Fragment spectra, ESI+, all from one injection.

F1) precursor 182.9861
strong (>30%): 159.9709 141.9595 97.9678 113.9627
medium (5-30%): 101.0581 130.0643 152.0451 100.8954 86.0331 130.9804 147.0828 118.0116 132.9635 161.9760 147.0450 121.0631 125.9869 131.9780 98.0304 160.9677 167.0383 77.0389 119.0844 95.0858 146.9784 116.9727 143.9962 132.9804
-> Likely inorganic or metal-containing ion. A better scan would help confirm this. It comes off at 67 s.

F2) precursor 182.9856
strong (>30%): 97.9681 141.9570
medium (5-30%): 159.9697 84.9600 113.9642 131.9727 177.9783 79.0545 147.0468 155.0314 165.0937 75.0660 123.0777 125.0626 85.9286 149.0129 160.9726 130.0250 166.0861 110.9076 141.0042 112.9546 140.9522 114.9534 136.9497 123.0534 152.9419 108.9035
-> Likely inorganic or metal-containing ion. It comes off at 69 s.

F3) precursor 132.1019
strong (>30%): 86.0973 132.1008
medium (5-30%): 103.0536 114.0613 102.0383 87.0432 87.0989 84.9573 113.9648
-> Tentatively Leucine, CC(C)CC(N)C(=O)O or a related isomer (C6H13NO2, [M+H]+). Likely class: Carboxylic acids and derivatives. A better scan would help confirm this. It comes off at 68 s.
Peaks:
- 86.0973 C5H12N+ (loss of CH2O2)
- 87.0432 C4H7O2+ (loss of C2H7N)
- 132.1008 C6H14NO2+ precursor
Chance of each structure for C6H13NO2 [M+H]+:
- Leucine, CC(C)CC(N)C(=O)O, p=54%
- something else, p=46%

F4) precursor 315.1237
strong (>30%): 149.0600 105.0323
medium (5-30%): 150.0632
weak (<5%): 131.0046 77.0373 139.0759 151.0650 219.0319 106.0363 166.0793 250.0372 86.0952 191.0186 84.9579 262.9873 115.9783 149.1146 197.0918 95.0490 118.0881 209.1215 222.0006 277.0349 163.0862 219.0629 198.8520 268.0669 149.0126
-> Ion C18H19O5+, likely [M+H]+ of C18H18O5; structure open. A better scan would help confirm this. It comes off at 70 s.
Peaks:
- 149.0600 C9H9O2+ (loss of C9H10O3)
Chance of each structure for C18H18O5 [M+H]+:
- Diethylene glycol dibenzoate, O=C(OCCOCCOC(=O)c1ccccc1)c1ccccc1, p=33%
- something else, p=67%

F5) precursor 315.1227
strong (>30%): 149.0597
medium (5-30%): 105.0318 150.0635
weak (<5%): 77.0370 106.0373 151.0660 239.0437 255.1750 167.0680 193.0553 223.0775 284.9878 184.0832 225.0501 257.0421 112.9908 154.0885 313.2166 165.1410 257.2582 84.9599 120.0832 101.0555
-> Ion C18H19O5+, likely [M+H]+ of C18H18O5; structure open. A better scan would help confirm this. It comes off at 69 s.
Peaks:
- 149.0597 C9H9O2+ (loss of C9H10O3)
Chance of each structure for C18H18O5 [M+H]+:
- Diethylene glycol dibenzoate, O=C(OCCOCCOC(=O)c1ccccc1)c1ccccc1, p=33%
- something else, p=67%

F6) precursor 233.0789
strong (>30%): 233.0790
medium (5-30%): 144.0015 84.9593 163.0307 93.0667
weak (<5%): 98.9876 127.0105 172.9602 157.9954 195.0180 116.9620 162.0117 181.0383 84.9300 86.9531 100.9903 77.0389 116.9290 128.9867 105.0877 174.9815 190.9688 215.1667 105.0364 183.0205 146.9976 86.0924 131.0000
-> Ion formula C11H14NaO4+; adduct and structure open. This ion alone may not settle the call. It comes off at 69 s.

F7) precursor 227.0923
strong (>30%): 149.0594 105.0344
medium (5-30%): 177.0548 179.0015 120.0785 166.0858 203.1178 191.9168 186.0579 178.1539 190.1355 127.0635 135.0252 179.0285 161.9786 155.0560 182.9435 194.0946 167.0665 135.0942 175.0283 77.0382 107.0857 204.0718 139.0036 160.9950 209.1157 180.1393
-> Ion formula C11H15O5+; adduct and structure open. A better scan would help confirm this. It comes off at 68 s.
Peaks:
- 77.0382 C6H5+ (loss of C5H10O5)
- 105.0344 C7H5O+ (loss of C4H10O4)
- 107.0857 C8H11+ (loss of C3H4O5)
- 149.0594 C9H9O2+ (loss of C2H6O3)
- 177.0548 C10H9O3+ (loss of CH6O2)
Chance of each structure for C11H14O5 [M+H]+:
- Genipin, COC(=O)C1=COC(O)C2C(CO)=CCC12, p=15%
- COc1c(C)c(C(O)C(=O)O)cc(C)c1O, p=4%
- COC(=O)C1COC(=O)C2=C(C)CC(O)C21, p=3%
- something else, p=78%

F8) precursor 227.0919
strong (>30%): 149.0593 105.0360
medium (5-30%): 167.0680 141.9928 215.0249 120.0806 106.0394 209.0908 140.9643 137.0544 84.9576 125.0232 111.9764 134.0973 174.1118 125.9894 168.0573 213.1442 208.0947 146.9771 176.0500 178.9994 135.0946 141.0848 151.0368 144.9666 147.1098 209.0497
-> Fragments with one fitting formula: 125.0232 C6H5O3+, 120.0806 C8H10N+. It comes off at 69 s.

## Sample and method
Organism: Homo sapiens
MS platform: maXis
Preparation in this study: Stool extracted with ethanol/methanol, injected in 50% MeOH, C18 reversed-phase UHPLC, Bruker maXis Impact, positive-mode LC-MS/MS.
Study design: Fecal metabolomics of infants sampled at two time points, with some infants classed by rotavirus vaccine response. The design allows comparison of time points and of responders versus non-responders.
Recent antibiotic use: <1 week
Extract: ethanol extraction
Material: stool
Project: CMI - UVA Fecal Metabolomics 10.11.2018
Tags: CMI, GNPS, Fecal, Metabolomics
Accession: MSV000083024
